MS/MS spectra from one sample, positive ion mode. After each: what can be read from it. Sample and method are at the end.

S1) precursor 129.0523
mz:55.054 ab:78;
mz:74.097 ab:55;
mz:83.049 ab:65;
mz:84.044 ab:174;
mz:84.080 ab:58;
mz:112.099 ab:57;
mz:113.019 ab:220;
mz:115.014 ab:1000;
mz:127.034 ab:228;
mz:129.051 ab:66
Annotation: Reads as magnesium adduct ion (MgC6H10Na+). (p = 0.62). Retention time: 4.6 min.

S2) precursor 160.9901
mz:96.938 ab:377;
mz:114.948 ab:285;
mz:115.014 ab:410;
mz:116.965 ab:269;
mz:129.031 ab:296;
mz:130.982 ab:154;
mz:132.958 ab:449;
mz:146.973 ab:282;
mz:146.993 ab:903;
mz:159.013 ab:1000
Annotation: Neutral losses: C2H4 to 132.958, C2H6O to 114.948. Retention time: 4.6 min.

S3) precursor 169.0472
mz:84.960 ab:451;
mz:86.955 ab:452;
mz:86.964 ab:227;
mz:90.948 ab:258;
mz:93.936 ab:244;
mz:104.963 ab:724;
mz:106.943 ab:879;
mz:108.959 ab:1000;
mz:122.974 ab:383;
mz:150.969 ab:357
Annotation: Reads as inorganic or metal-containing ion. (p = 0.80). Retention time: 4.6 min.

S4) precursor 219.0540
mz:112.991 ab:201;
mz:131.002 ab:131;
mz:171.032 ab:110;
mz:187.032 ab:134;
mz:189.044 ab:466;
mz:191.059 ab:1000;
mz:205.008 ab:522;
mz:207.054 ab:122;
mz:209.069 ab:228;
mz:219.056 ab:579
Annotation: Reads as calcium adduct ion (CaC7H15O5+). A better scan would help confirm this. (p = 0.95). Retention time: 4.6 min.

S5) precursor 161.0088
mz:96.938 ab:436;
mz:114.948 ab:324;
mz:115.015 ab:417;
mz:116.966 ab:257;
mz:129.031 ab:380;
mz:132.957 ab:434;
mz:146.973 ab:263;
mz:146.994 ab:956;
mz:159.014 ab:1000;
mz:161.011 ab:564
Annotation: No confident match or formula. Retention time: 4.6 min.

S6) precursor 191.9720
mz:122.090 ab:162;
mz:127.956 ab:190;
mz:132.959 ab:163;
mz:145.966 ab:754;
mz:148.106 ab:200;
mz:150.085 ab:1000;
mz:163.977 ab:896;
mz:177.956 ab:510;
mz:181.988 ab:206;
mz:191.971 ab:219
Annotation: Reads as inorganic or metal-containing ion. (p = 0.80). Retention time: 4.6 min.

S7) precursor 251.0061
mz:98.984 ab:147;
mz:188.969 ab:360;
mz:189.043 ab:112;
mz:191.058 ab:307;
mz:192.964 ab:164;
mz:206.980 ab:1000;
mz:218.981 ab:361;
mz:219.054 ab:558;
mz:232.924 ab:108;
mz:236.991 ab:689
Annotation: Reads as inorganic or metal-containing ion. A better scan would help confirm this. (p = 0.78). Retention time: 4.6 min.

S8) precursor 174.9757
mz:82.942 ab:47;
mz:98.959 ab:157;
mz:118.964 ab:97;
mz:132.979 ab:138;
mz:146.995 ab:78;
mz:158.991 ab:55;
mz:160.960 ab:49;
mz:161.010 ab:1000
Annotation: Reads as inorganic or metal-containing ion. (p = 0.80). Retention time: 4.6 min.

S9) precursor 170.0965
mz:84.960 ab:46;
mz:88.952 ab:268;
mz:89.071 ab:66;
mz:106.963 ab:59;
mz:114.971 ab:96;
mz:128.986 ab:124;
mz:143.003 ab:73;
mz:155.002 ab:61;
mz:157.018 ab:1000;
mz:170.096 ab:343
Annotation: Best ion formula, uncertain: C12H12N+. Much of the strong signal is not assigned to this ion. Retention time: 4.6 min.

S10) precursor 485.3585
mz:84.080 ab:49 C5H10N+ tetrahydropyridinium (piperidine type);
mz:102.091 ab:851 C5H12NO+;
mz:123.117 ab:89 C9H15+;
mz:128.107 ab:51 C7H14NO+;
mz:184.170 ab:82 C11H22NO+ (piece *C1CC(C)(C)N(CCO)C(C)(C)C1);
mz:302.195 ab:117 C15H28NO5+ (piece *OC(=O)CCC(=O)OC1CC(C)(C)N(CCO)C(C)(C)C1);
mz:485.359 ab:1000 C26H49N2O6+ (precursor)
Annotation: [M+H]+ of C26H48N2O6, probably CC1(C)CC(OC(=O)CCC(=O)OC2CC(C)(C)N(CCO)C(C)(C)C2)CC(C)(C)N1CCO. Likely class: Piperidines. (p = 0.72). Retention time: 4.6 min.
Chance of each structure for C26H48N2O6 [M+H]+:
  72% CC1(C)CC(OC(=O)CCC(=O)OC2CC(C)(C)N(CCO)C(C)(C)C2)CC(C)(C)N1CCO
  4% CCON1C(C)(C)CC(OC(=O)CCC(=O)OC2CC(C)(C)N(OCC)C(C)(C)C2)CC1(C)C
  24% none of these

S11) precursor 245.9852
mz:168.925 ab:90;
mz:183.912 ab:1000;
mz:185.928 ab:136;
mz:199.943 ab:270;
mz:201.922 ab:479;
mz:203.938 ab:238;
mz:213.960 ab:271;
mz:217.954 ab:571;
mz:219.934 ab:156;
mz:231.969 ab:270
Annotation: Reads as inorganic or metal-containing ion. (p = 0.80). Retention time: 4.6 min.

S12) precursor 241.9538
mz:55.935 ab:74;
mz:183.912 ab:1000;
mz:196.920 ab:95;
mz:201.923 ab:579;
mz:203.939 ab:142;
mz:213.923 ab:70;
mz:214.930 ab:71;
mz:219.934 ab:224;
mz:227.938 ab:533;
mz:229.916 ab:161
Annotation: Reads as inorganic or metal-containing ion. (p = 0.80). Retention time: 4.6 min.

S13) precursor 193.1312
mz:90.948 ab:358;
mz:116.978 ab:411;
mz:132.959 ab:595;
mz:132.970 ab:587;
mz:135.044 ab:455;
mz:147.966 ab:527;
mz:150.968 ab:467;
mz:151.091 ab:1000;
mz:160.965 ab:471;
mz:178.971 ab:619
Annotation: Reads as inorganic or metal-containing ion. A better scan would help confirm this. (p = 0.78). Retention time: 4.7 min.

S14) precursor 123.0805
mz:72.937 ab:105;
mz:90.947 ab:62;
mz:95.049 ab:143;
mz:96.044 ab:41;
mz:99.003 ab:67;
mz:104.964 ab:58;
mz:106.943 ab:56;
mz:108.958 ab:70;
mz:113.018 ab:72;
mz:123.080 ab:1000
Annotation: C8H11O+; most likely C8H10O as [M+H]+. No structure assigned. Retention time: 4.7 min.

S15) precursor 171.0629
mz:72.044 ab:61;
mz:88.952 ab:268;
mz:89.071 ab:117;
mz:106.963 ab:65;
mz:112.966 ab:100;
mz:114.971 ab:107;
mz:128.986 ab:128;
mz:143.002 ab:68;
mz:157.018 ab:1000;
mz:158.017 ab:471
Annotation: Best ion formula, uncertain: C6H12NaO4+. This spectrum alone may not be enough to confirm it. Much of the strong signal is not assigned to this ion. Retention time: 4.7 min.

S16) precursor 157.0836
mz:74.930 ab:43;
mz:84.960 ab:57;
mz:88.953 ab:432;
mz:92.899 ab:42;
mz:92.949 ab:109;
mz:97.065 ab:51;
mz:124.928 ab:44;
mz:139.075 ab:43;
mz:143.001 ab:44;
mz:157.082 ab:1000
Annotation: Reads as inorganic or metal-containing ion. (p = 0.80). Retention time: 4.7 min.

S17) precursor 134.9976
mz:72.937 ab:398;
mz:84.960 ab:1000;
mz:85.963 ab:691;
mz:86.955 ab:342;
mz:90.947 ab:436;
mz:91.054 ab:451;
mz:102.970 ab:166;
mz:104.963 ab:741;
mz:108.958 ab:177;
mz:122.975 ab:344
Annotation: Reads as inorganic or metal-containing ion. (p = 0.80). Retention time: 4.7 min.

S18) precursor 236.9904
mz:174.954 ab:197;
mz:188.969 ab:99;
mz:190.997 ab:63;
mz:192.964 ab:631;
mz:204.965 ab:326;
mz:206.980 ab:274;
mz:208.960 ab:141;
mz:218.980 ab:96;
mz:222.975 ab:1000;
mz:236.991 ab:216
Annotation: Reads as inorganic or metal-containing ion. (p = 0.80). Retention time: 4.7 min.

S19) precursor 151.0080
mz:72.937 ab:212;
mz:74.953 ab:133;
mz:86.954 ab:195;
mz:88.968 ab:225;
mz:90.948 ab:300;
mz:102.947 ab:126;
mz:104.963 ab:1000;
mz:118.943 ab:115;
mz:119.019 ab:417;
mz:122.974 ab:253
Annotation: Reads as inorganic or metal-containing ion. (p = 0.80). Retention time: 4.7 min.

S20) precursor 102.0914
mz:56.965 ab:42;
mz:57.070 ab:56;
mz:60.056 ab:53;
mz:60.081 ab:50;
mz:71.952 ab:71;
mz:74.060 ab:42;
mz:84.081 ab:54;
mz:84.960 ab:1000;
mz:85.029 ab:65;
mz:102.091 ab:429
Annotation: Best ion formula, uncertain: C5H12NO+. Much of the strong signal is not assigned to this ion. Retention time: 4.7 min.

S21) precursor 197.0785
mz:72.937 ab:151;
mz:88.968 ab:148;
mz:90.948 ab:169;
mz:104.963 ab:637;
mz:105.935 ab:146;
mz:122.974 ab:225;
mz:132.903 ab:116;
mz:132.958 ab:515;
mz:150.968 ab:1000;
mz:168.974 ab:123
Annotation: Reads as inorganic or metal-containing ion. (p = 0.80). Retention time: 4.7 min.

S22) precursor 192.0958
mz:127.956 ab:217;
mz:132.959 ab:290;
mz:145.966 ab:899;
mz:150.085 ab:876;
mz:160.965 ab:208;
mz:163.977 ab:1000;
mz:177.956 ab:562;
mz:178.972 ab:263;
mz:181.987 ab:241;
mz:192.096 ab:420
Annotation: Neutral losses: C2H2O to 150.085. Retention time: 4.7 min.

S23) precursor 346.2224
mz:84.080 ab:51;
mz:102.091 ab:1000 C5H12NO+;
mz:123.117 ab:236 C9H15+;
mz:222.070 ab:67;
mz:231.271 ab:60;
mz:346.223 ab:871 C17H32NO6+ (precursor)
Annotation: C17H32NO6+; most likely C17H31NO6 as [M+H]+. No structure assigned. (p = 0.71). Retention time: 4.7 min.
Chance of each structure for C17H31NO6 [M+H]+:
  22% CC1(C)CC(O)(C(CC(=O)O)C(=O)O)C(C)(C)C(C)(C)N1CCO
  6% COC(=O)CC(C(=O)OC)C1(O)CC(C)(C)N(CCO)C(C)(C)C1
  4% COC(=O)CCC(=O)OCC1C(O)CC(C)(C)N(CCO)C1(C)C
  4% COC(=O)CCC(=O)OCC1C(O)CC(C)(C)N(C(C)O)C1(C)C
  3% COC(=O)CC(C(=O)OC)C1C(O)CC(C)(C)N(CCO)C1(C)C
  61% none of these

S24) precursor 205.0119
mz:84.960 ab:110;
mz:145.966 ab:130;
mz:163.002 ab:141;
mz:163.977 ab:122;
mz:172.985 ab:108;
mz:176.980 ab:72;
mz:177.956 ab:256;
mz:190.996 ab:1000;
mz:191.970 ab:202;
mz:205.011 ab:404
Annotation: Reads as inorganic or metal-containing ion. (p = 0.80). Retention time: 4.7 min.

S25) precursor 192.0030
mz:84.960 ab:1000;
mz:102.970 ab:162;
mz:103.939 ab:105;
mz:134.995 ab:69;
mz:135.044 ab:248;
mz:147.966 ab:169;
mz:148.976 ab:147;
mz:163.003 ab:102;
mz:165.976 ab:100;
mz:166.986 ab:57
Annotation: Reads as inorganic or metal-containing ion. (p = 0.80). Retention time: 4.7 min.

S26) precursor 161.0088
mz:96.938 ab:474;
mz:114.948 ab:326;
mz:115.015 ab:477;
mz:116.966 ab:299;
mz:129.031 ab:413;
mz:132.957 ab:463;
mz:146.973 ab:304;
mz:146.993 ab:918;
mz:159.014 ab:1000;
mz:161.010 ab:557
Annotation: Not annotated. Retention time: 4.7 min.

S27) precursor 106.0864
mz:56.965 ab:251;
mz:60.044 ab:75 C2H6NO+ loss of C2H6O;
mz:70.065 ab:607 C4H8N+ loss of 2 H2O;
mz:88.076 ab:820 C4H10NO+ loss of H2O;
mz:88.952 ab:161;
mz:89.938 ab:57;
mz:106.086 ab:1000 C4H12NO2+ (precursor)
Annotation: [M+H]+ of C4H11NO2, probably Diethanolamine, OCCNCCO. Likely class: Organonitrogen compounds. (p = 0.89). Retention time: 4.7 min.
Chance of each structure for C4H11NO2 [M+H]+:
  89% Diethanolamine, OCCNCCO
  11% none of these

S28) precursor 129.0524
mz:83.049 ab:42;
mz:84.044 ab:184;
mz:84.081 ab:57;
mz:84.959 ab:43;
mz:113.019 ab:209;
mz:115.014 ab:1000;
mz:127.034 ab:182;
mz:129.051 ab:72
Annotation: Reads as magnesium adduct ion (MgC6H10Na+). (p = 0.62). Retention time: 4.7 min.

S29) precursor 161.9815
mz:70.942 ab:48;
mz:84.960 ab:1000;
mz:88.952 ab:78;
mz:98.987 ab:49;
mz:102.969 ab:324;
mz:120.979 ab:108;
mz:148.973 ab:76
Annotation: Reads as inorganic or metal-containing ion. (p = 0.80). Retention time: 4.7 min.

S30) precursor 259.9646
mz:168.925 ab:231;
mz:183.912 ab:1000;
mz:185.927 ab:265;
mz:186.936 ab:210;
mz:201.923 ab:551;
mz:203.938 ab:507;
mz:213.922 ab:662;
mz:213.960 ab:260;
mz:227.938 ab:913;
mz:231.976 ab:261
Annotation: Reads as inorganic or metal-containing ion. (p = 0.80). Retention time: 4.7 min.

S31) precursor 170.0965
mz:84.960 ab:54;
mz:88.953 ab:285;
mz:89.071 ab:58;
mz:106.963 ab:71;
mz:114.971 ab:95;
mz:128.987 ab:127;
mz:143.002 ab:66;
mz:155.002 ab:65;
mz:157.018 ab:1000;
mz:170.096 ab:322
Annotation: Best ion formula, uncertain: C12H12N+. Much of the strong signal is not assigned to this ion. Retention time: 4.7 min.

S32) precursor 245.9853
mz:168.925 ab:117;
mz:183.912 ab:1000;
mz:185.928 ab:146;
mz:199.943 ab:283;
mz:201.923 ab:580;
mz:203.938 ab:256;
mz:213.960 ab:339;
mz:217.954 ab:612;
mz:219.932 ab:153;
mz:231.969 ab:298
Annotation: Reads as inorganic or metal-containing ion. (p = 0.80). Retention time: 4.7 min.

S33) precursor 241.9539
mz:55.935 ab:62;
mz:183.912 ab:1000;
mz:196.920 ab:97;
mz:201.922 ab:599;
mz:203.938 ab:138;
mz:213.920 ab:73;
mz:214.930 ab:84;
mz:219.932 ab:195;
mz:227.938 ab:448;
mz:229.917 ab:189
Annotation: Reads as inorganic or metal-containing ion. (p = 0.80). Retention time: 4.7 min.

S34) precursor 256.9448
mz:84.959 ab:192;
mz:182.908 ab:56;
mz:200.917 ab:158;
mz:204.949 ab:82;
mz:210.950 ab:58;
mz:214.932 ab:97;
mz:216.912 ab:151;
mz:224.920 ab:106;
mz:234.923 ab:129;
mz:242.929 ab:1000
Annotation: Reads as inorganic or metal-containing ion. (p = 0.80). Retention time: 4.7 min.

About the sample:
Source: Mus musculus
MS platform: Q Exactive HF
Material: pancreatic islets
Study: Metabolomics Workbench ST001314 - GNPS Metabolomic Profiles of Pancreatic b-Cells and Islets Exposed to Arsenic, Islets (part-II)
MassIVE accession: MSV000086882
